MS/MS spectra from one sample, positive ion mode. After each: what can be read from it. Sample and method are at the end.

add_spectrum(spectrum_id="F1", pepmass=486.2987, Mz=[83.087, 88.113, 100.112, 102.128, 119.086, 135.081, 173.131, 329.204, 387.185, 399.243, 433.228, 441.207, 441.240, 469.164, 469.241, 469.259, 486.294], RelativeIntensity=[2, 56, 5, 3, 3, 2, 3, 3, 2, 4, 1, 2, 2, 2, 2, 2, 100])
Small ions: 119.086 C9H11+, 102.128 C6H16N+, 100.112 C6H14N+, 88.113 C5H14N+. It comes off at 1.0 min.

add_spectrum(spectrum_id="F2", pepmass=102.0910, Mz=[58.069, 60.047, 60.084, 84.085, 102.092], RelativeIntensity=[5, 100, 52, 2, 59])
Best ion formula, uncertain: C5H12NO+. It comes off at 1.0 min.

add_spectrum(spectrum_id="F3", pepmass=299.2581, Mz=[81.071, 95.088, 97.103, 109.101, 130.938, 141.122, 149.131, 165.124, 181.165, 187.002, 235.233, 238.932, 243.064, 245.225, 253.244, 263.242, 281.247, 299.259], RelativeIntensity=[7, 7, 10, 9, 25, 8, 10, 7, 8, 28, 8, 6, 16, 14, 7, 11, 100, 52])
Composition C18H35O3+; not identified further. This scan alone may not settle the call. It comes off at 1.0 min.

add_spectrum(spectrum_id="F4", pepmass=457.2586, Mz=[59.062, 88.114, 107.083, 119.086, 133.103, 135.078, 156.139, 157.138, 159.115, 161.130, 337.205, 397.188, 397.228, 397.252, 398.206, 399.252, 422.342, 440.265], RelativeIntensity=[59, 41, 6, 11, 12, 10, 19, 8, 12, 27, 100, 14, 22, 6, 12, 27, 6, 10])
Best ion formula, uncertain: C27H37O6+. This ion alone may not settle the call. It comes off at 1.0 min.

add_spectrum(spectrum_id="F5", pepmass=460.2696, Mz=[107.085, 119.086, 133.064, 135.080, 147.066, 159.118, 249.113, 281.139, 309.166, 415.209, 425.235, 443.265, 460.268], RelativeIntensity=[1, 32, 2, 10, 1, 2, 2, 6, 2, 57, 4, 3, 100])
Best ion formula, uncertain: C26H38NO6+. It comes off at 1.0 min.

add_spectrum(spectrum_id="F6", pepmass=313.1435, Mz=[91.055, 149.023, 205.085, 239.067, 313.143], RelativeIntensity=[76, 100, 28, 4, 43], ann=["C7H7+", "C8H5O3+", "C12H13O3+", "", "C19H21O4+ (precursor)"])
[M+H]+ of C19H20O4; probably Benzyl butyl phthalate, CCCCOC(=O)c1ccccc1C(=O)OCc1ccccc1 or a near isomer. Class: Benzene and substituted derivatives. Confidence 0.81. It comes off at 1.1 min.
Structure candidates for C19H20O4 [M+H]+, most likely first: Benzyl butyl phthalate, CCCCOC(=O)c1ccccc1C(=O)OCc1ccccc1 45% | not listed 55%

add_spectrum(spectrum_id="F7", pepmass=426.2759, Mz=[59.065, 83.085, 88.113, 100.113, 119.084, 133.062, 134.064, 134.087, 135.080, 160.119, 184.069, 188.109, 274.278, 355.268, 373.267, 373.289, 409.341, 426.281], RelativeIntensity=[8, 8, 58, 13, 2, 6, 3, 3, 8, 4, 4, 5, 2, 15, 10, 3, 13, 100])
Small ions: 100.113 C6H14N+, 88.113 C5H14N+, 83.085 C6H11+. It comes off at 1.1 min.

add_spectrum(spectrum_id="F8", pepmass=484.3842, Mz=[88.075, 88.112, 89.061, 133.085, 177.109, 184.074, 185.074, 186.079, 221.139, 229.214, 263.132, 273.242, 327.201, 431.355, 466.305, 467.242, 467.358, 484.383], RelativeIntensity=[2, 25, 4, 6, 5, 5, 2, 3, 2, 2, 2, 2, 15, 2, 3, 2, 38, 100], ann=["", "", "", "C6H13O3+", "", "C9H12O4+•", "", "", "C10H21O5+", "", "", "", "C14H31O8+", "", "", "", "C24H51O8+ (loss of NH3)", "C24H54NO8+ (precursor)"])
Composition C24H54NO8+; not identified further. Class: Organooxygen compounds. This scan alone may not settle the call. Confidence 0.92. It comes off at 1.1 min.

add_spectrum(spectrum_id="F9", pepmass=532.3831, Mz=[89.059, 104.107, 121.065, 133.085, 165.091, 177.116, 209.119, 233.190, 277.218, 315.174, 321.242, 359.201, 403.236, 471.333, 473.207, 515.356, 515.400, 532.382], RelativeIntensity=[2, 6, 1, 3, 3, 3, 1, 4, 6, 2, 2, 1, 10, 2, 21, 35, 1, 100], ann=["", "", "C8H9O+", "", "C10H13O2+", "", "", "C16H25O+ (piece *CCOc1ccc(C(C)(C)CC(C)(C)C)cc1)", "C18H29O2+ (piece *CCOCCOc1ccc(C(C)(C)CC(C)(C)C)cc1)", "", "", "", "C20H35O8+ (piece *c1ccc(OCCOCCOCCOCCOCCOCCOCCO)cc1)", "C26H47O7+ (piece *OCCOCCOCCOCCOCCOCCOc1ccc(C(C)(C)CC(C)(C)C)cc1)", "", "C28H51O8+ (loss of NH3)", "", "C28H54NO8+ (precursor)"])
[M+NH4]+ of C28H50O8, probably CC(C)(C)CC(C)(C)c1ccc(OCCOCCOCCOCCOCCOCCOCCO)cc1. Confidence 0.72. It comes off at 1.1 min.
Structure candidates for C28H50O8 [M+NH4]+, most likely first: CC(C)(C)CC(C)(C)c1ccc(OCCOCCOCCOCCOCCOCCOCCO)cc1 72% | CCCCCC(C)(C)c1ccc(OCCOCCOCCOCCOCCOCCOCCO)cc1 3% | not listed 25%

add_spectrum(spectrum_id="F10", pepmass=324.2170, Mz=[57.073, 88.114, 149.023, 205.087, 223.107, 223.115, 263.985, 264.138, 265.123, 279.097, 279.159, 289.158, 307.033, 307.178, 307.223, 307.275, 324.218], RelativeIntensity=[3, 2, 53, 17, 5, 2, 1, 2, 8, 5, 59, 2, 1, 3, 4, 1, 100], ann=["", "", "C8H5O3+", "", "", "", "", "", "", "", "C16H23O4+ (loss of C2H7N)", "", "", "", "", "", "C18H30NO4+ (precursor)"])
Best ion formula, uncertain: C18H30NO4+. This scan alone may not settle the call. Confidence 0.89. It comes off at 1.1 min.

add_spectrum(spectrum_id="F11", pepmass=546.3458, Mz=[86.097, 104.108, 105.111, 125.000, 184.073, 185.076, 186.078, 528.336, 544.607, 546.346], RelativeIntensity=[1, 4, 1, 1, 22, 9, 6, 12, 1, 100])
Best ion formula, uncertain: C28H51NO7P+. The selected precursor is its M+2 isotope peak. It comes off at 1.2 min.

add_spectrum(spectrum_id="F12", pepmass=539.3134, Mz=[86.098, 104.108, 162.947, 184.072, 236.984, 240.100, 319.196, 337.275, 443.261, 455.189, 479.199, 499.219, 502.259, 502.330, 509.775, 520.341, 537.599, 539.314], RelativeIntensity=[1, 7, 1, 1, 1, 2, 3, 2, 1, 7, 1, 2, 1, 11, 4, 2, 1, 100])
Small ions: 104.108 C5H14NO+, 86.098 C5H12N+. It comes off at 1.4 min.

add_spectrum(spectrum_id="F13", pepmass=584.3108, Mz=[104.107, 184.073, 185.077, 421.228, 478.330, 479.334, 496.341, 497.343, 525.238, 584.311], RelativeIntensity=[4, 11, 2, 3, 2, 4, 24, 88, 17, 100], ann=["C5H14NO+", "", "", "", "", "", "", "C28H50O5P+ (loss of H2KNO2)", "C25H43KO7P+ (loss of C3H9N)", "C28H52KNO7P+ (precursor)"])
Tentatively the lipid LPC 20:3 (C28H52NO7P, [M+K]+). This ion alone may not settle the call. Confidence 0.66. It comes off at 1.5 min.

add_spectrum(spectrum_id="F14", pepmass=590.4299, Mz=[89.063, 102.130, 104.110, 133.083, 177.113, 291.233, 335.252, 335.265, 353.212, 415.221, 447.264, 471.097, 487.213, 487.229, 499.251, 531.249, 573.401, 590.427], RelativeIntensity=[2, 1, 1, 2, 2, 5, 1, 2, 1, 1, 4, 1, 2, 1, 1, 13, 24, 100], ann=["", "", "", "", "", "C19H31O2+", "", "", "", "", "", "", "", "", "", "", "C31H57O9+ (loss of NH3)", "C31H60NO9+ (precursor)"])
Likely formula C31H56O9 ([M+NH4]+, ion C31H60NO9+). This scan alone may not settle the call. Confidence 0.75. It comes off at 1.5 min.
Structure candidates for C31H56O9 [M+NH4]+, most likely first: CCCCCCCCCc1ccc(OCCOCCOCCOCCOCCOCCOCCOCCO)cc1 31% | CCCCCCC(C)(C)c1ccc(OCCOCCOCCOCCOCCOCCOCCOCCO)cc1 8% | CCCCC(CCCC)c1ccc(OCCOCCOCCOCCOCCOCCOCCOCCO)cc1 3% | CCC(C)CCC(CC)c1ccc(OCCOCCOCCOCCOCCOCCOCCOCCO)cc1 3% | not listed 55%

add_spectrum(spectrum_id="F15", pepmass=556.4425, Mz=[89.062, 133.087, 177.113, 184.075, 221.139, 265.164, 283.177, 327.202, 371.229, 497.343, 498.346, 526.305, 539.415, 556.442], RelativeIntensity=[5, 12, 7, 1, 2, 1, 2, 2, 49, 2, 13, 3, 8, 100], ann=["", "C6H13O3+", "C8H17O4+", "", "C10H21O5+", "", "", "C14H31O8+", "C16H35O9+", "", "", "", "C28H59O9+ (loss of NH3)", "C28H62NO9+ (precursor)"])
[M+NH4]+ of C28H58O9; a weak lead is Octaethylene glycol monododecyl ether, CCCCCCCCCCCCOCCOCCOCCOCCOCCOCCOCCOCCO or something close to it. Confidence 0.70. It comes off at 1.5 min.
Structure candidates for C28H58O9 [M+NH4]+, most likely first: Octaethylene glycol monododecyl ether, CCCCCCCCCCCCOCCOCCOCCOCCOCCOCCOCCOCCO 70% | not listed 30%

add_spectrum(spectrum_id="F16", pepmass=468.3883, Mz=[89.061, 133.087, 177.112, 195.122, 239.149, 283.176, 451.363, 468.390], RelativeIntensity=[12, 19, 10, 2, 3, 87, 33, 100], ann=["", "", "", "", "", "C12H27O7+", "C24H51O7+ (loss of NH3)", "C24H54NO7+ (precursor)"])
[M+NH4]+ of C24H50O7; a weak lead is Hexaethylene glycol monododecyl ether, CCCCCCCCCCCCOCCOCCOCCOCCOCCOCCO or something close to it. Class: Organooxygen compounds. Confidence 0.51. It comes off at 1.6 min.
Structure candidates for C24H50O7 [M+NH4]+, most likely first: Hexaethylene glycol monododecyl ether, CCCCCCCCCCCCOCCOCCOCCOCCOCCOCCO 27% | CCCCCCCCCCC(C)OCCOCCOCCOCCOCCOCCO (in silico) 4% | CCCCCCCC(CCCC)OCCOCCOCCOCCOCCOCCO 3% | not listed 66%

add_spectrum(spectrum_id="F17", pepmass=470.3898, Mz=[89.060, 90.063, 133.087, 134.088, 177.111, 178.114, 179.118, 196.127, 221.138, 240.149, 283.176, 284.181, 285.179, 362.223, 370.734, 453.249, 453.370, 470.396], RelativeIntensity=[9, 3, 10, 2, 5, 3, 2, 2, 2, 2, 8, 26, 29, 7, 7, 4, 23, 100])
Small ions: 133.087 C6H13O3+, 89.060 C4H9O2+. It comes off at 1.6 min.

add_spectrum(spectrum_id="F18", pepmass=477.2185, Mz=[117.010, 135.022, 147.022, 165.031, 183.042, 215.083, 229.004, 379.111, 417.155, 434.239, 435.171, 477.218], RelativeIntensity=[8, 3, 5, 11, 28, 2, 57, 14, 3, 4, 100, 60], ann=["", "", "", "C5H10O4P+", "", "", "", "", "", "", "C19H33O7P2+ (loss of C3H6)", "C22H39O7P2+ (precursor)"])
Best ion formula, uncertain: C22H39O7P2+. Class: Benzene and substituted derivatives. Confidence 0.74. It comes off at 1.6 min.

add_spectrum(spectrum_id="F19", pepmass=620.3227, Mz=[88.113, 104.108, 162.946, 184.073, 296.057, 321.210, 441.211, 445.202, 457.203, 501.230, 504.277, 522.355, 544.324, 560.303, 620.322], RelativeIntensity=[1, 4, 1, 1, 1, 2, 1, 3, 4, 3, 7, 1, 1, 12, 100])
Mass differences fit C2H4O2 to 560.303. Small ions: 104.108 C5H14NO+, 88.113 C5H14N+. It comes off at 1.7 min.

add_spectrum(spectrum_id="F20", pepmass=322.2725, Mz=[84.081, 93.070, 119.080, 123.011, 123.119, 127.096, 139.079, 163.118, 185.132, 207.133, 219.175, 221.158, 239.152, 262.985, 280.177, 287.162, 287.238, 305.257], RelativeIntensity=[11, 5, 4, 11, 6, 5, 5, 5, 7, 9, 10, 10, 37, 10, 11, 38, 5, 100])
Small ions: 93.070 C7H9+, 84.081 C5H10N+. It comes off at 1.7 min.

add_spectrum(spectrum_id="F21", pepmass=380.3368, Mz=[89.061, 133.086, 151.096, 177.112, 195.123, 320.200, 363.311, 380.337], RelativeIntensity=[18, 19, 4, 6, 100, 2, 72, 45], ann=["", "", "C6H15O4+", "", "C8H19O5+", "", "C20H43O5+ (loss of NH3)", "C20H46NO5+ (precursor)"])
[M+NH4]+ of C20H42O5; probably 3,6,9,12-Tetraoxatetracosan-1-ol, CCCCCCCCCCCCOCCOCCOCCOCCO or a near isomer. Class: Organooxygen compounds. Confidence 0.79. It comes off at 1.7 min.
Structure candidates for C20H42O5 [M+NH4]+, most likely first: 3,6,9,12-Tetraoxatetracosan-1-ol, CCCCCCCCCCCCOCCOCCOCCOCCO 79% | 2-[2-[2-[2-(3-methylundecoxy)ethoxy]ethoxy]ethoxy]ethanol, CCCCCCCCC(C)CCOCCOCCOCCOCCO 4% | not listed 17%

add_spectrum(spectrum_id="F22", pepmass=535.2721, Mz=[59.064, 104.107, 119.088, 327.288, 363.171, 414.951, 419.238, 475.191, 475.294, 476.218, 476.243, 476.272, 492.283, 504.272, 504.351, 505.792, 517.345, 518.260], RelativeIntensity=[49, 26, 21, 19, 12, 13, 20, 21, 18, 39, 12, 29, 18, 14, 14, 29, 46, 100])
Best ion formula, uncertain: C21H39N6O10+. The call may need more than this one scan. It comes off at 1.8 min.

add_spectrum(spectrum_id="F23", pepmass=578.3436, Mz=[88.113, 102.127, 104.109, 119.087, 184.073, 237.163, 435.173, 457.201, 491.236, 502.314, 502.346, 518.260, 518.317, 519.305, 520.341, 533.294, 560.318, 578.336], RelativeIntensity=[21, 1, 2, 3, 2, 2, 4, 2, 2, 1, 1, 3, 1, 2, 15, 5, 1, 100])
Small ions: 119.087 C9H11+, 102.127 C6H16N+, 88.113 C5H14N+. It comes off at 1.8 min.

add_spectrum(spectrum_id="F24", pepmass=614.4836, Mz=[89.060, 133.086, 177.112, 221.138, 265.164, 309.191, 327.202, 371.229, 415.254, 597.456, 614.483], RelativeIntensity=[5, 11, 7, 2, 1, 1, 2, 2, 44, 6, 100], ann=["C4H9O2+", "C6H13O3+", "C8H17O4+", "C10H21O5+", "", "", "", "C16H35O9+", "C18H39O10+", "C31H65O10+ (loss of NH3)", "C31H68NO10+ (precursor)"])
Likely formula C31H64O10 ([M+NH4]+, ion C31H68NO10+). Confidence 0.85. It comes off at 1.8 min.
Structure candidates for C31H64O10 [M+NH4]+, most likely first: CCCCCCCCCCCCCOCCOCCOCCOCCOCCOCCOCCOCCOCCO 5% | CCCCCCCC(CCCCC)OCCOCCOCCOCCOCCOCCOCCOCCOCCO 5% | CCCCCCCCCCCC(C)OCCOCCOCCOCCOCCOCCOCCOCCOCCO (in silico) 3% | not listed 87%

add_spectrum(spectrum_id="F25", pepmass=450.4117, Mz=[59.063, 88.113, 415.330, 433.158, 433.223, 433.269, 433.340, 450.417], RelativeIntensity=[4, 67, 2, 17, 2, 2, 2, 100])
Small ions: 88.113 C5H14N+. Tentative formulas, best first: C32H52N+ (score 0.12, explains 26%). It comes off at 1.8 min.

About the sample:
Species: Rattus norvegicus
Treatment: untrained control
Method: RP LC-QTOF
Material: plasma
Strain: low capacity runner (LCR)
Sex: Male
Time: 14 week of age
Study: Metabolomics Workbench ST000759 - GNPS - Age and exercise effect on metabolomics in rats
